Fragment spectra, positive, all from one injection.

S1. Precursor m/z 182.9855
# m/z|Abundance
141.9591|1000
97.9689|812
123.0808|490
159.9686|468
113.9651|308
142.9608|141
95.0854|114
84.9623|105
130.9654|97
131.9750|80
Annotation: Reads as inorganic or metal-containing ion. This scan alone may not settle the call. Confidence 0.78. RT 49 s.

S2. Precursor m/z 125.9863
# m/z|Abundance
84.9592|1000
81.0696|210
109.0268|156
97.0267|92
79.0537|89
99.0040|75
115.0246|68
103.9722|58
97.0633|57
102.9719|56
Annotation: Reads as inorganic or metal-containing ion. This scan alone may not settle the call. Confidence 0.78. RT 50 s.

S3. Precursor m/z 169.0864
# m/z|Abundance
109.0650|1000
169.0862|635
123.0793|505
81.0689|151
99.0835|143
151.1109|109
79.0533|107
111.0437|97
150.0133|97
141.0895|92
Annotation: Ion formula C9H13O3+; adduct and structure open. RT 48 s.

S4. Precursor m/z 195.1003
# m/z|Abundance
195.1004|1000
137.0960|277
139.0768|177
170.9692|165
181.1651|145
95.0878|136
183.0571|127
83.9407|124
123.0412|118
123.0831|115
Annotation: Tentative composition C9H16NaO3+. This scan alone may not settle the call. RT 47 s.

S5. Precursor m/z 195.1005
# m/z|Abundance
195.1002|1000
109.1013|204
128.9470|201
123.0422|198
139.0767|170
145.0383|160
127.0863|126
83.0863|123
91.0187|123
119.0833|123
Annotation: By mass alone: 109.1013 C8H13+, 83.0863 C6H11+. No formula scored well. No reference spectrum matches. RT 50 s.

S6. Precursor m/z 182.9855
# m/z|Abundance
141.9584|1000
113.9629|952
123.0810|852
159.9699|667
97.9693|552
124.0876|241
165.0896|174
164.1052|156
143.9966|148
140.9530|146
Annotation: Reads as inorganic or metal-containing ion. This scan alone may not settle the call. Confidence 0.78. RT 51 s.

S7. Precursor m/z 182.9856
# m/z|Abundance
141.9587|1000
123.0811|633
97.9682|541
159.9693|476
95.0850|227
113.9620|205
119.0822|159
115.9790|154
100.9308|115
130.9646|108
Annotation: Reads as inorganic or metal-containing ion. Confidence 0.65. RT 52 s.

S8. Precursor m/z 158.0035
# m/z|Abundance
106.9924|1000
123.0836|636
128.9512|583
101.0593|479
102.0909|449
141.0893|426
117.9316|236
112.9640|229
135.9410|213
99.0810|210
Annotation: No formula scored well. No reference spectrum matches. RT 49 s.

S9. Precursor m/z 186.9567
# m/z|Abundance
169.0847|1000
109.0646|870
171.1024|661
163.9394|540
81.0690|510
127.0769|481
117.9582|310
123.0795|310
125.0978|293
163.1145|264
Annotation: No formula scored well. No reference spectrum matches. RT 52 s.

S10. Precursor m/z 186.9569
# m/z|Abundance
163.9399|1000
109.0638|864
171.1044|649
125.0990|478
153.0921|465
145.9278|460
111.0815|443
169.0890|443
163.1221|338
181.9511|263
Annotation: No formula scored well. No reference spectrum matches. RT 50 s.

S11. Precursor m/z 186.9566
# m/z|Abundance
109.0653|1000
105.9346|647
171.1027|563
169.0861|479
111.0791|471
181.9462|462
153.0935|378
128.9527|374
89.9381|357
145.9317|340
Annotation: No formula scored well. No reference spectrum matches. RT 53 s.

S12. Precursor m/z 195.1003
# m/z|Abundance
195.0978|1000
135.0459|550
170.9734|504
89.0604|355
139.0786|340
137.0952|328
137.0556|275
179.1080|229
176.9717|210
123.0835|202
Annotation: By mass alone: 89.0604 C4H9O2+. No formula scored well. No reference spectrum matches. RT 49 s.

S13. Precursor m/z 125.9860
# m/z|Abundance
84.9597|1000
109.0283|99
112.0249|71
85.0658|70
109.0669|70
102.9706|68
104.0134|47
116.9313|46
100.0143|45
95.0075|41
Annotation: Reads as inorganic or metal-containing ion. Confidence 0.80. RT 52 s.

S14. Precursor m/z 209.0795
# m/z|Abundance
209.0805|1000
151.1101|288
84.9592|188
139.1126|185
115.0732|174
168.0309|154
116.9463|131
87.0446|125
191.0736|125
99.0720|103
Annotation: By mass alone: 87.0446 C4H7O2+. No formula scored well. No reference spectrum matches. RT 52 s.

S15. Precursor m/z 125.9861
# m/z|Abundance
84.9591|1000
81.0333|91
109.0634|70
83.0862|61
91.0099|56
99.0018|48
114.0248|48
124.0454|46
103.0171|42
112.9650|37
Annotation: Reads as inorganic or metal-containing ion. Confidence 0.80. RT 53 s.

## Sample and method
Mass spectrometer: maXis
Method: maXis
Run type: blank
Study: UCSF E lenta cultures of 30 isolates
Keywords: culture
